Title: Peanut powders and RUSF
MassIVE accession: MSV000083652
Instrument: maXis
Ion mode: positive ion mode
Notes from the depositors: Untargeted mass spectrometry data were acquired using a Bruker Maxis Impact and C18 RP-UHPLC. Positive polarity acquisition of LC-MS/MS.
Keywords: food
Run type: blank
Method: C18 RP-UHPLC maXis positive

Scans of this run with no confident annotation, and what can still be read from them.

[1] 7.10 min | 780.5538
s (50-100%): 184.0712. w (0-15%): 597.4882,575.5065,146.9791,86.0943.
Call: Best ion formula, uncertain: C44H79NO8P+. The call may need more than this one scan.

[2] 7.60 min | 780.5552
s (50-100%): 184.0713. w (0-15%): 780.5471 [precursor],722.4861,721.4738 [C39H71NaO8P+ (loss of C3H9N)],599.4849,598.4923,597.4860,575.5049,146.9784.
Call: Best ion formula, uncertain: C42H80NNaO8P+. Class: Glycerophospholipids.

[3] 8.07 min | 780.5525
s (50-100%): 184.0712. w (0-15%): 780.5514 [precursor],722.4764,721.4794 [C39H71NaO8P+ (loss of C3H9N)],598.4821,597.4854,185.0743,146.9788.
Call: Best ion formula, uncertain: C42H80NNaO8P+. Class: Glycerophospholipids.

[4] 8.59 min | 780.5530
s (50-100%): 184.0715. w (0-15%): 780.5590 [precursor],722.4815,721.4751 [C39H71NaO8P+ (loss of C3H9N)],598.4935,597.4866,575.5060,185.0736,146.9797.
Call: Best ion formula, uncertain: C42H80NNaO8P+. Class: Glycerophospholipids.

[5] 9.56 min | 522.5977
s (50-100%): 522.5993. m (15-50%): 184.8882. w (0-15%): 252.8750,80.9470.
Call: Ion formula C36H76N+; adduct and structure open.

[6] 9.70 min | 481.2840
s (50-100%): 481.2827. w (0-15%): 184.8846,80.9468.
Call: Ion formula C28H43NaO3P+; adduct and structure open. Another ion of the same compound would help confirm this.

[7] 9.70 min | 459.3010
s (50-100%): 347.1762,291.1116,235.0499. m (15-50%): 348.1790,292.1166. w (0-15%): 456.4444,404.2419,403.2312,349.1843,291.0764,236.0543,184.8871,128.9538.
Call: Tentative formulas, best first: C30H39N2O2+ (50% of fragment height). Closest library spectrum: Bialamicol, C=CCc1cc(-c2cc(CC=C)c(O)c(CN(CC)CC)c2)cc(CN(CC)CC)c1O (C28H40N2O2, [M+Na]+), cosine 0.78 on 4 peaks; too weak to name it.

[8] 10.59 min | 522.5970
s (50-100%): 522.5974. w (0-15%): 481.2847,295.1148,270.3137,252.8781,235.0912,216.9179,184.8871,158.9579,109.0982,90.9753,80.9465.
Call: Likely inorganic or metal-containing ion.

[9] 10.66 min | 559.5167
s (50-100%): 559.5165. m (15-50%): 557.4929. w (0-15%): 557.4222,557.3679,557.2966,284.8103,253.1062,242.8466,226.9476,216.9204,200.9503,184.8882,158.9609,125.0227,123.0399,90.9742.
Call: Likely inorganic or metal-containing ion.

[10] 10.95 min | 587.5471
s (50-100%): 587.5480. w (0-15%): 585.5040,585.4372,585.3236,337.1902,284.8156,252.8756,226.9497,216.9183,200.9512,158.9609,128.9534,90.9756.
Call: Likely inorganic or metal-containing ion. A better scan would help confirm this.

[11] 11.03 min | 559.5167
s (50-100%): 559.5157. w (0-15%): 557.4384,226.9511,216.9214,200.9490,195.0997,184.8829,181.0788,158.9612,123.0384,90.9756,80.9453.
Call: Likely inorganic or metal-containing ion.

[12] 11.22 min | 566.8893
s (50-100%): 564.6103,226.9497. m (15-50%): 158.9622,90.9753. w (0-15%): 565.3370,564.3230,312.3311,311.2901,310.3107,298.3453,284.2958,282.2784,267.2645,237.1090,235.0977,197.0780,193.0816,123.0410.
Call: Likely inorganic or metal-containing ion.

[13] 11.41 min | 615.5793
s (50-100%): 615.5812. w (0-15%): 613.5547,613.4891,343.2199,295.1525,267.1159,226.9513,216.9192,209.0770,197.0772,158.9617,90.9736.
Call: Likely inorganic or metal-containing ion. A better scan would help confirm this.

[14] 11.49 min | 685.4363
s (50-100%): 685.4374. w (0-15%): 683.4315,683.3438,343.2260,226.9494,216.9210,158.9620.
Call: Ion formula C42H63NaO4P+; adduct and structure open. Another ion of the same compound would help confirm this.

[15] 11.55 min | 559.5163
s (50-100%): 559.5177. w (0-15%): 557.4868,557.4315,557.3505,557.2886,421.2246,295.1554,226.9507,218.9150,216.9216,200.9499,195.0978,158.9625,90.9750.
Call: Likely inorganic or metal-containing ion.

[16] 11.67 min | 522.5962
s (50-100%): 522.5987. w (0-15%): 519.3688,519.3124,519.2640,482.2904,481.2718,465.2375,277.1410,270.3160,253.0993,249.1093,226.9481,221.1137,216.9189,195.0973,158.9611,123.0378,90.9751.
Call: Best ion formula, uncertain: C36H76N+.

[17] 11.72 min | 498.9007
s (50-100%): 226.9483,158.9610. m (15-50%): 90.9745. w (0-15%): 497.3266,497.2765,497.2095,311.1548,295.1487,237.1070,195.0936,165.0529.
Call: Probably not a sample metabolite as such: salt cluster ion, C7H3O10F6Na6+.

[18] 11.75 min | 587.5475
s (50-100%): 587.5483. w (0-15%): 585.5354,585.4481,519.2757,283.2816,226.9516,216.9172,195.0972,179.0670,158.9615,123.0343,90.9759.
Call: Likely inorganic or metal-containing ion. A better scan would help confirm this.

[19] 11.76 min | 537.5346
s (50-100%): 282.2773 [C18H36NO+]. m (15-50%): 299.3043 [C18H39N2O+],283.2798,281.2932 [C18H37N2+]. w (0-15%): 537.5327 [precursor],311.2912,300.3059,284.2863.
Call: [M+H]+ of C34H68N2O2; a weak lead is N-[2-(hexadecanoylamino)ethyl]hexadecanamide, CCCCCCCCCCCCCCCC(=O)NCCNC(=O)CCCCCCCCCCCCCCC or something close to it. Class: Fatty Acyls.
Candidates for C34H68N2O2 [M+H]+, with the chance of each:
N-[2-(hexadecanoylamino)ethyl]hexadecanamide, CCCCCCCCCCCCCCCC(=O)NCCNC(=O)CCCCCCCCCCCCCCC: 68%
none of these: 32%

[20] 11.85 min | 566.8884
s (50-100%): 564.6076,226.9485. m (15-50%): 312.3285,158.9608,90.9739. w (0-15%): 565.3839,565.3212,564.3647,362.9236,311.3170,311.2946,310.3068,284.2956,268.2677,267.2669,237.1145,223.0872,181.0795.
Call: Likely inorganic or metal-containing ion.

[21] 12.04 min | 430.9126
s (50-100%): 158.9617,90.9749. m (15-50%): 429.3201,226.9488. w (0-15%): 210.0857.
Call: Likely inorganic or metal-containing ion.

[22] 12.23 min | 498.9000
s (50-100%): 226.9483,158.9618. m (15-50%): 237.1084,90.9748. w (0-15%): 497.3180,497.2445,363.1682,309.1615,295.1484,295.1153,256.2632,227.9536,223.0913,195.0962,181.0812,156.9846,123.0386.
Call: Probably not a sample metabolite as such: salt cluster ion, C7H7O14Na8+.

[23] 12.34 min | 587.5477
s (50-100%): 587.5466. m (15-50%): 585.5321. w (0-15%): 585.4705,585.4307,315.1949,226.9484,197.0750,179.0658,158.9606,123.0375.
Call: Likely inorganic or metal-containing ion. A better scan would help confirm this.

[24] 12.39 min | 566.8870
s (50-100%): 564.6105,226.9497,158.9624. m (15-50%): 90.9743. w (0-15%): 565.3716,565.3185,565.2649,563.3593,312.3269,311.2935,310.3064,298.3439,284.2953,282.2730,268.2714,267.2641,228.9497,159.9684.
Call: Likely inorganic or metal-containing ion.

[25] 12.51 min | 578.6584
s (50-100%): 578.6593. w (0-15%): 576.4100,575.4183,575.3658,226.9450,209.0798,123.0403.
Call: Likely inorganic or metal-containing ion. A better scan would help confirm this.
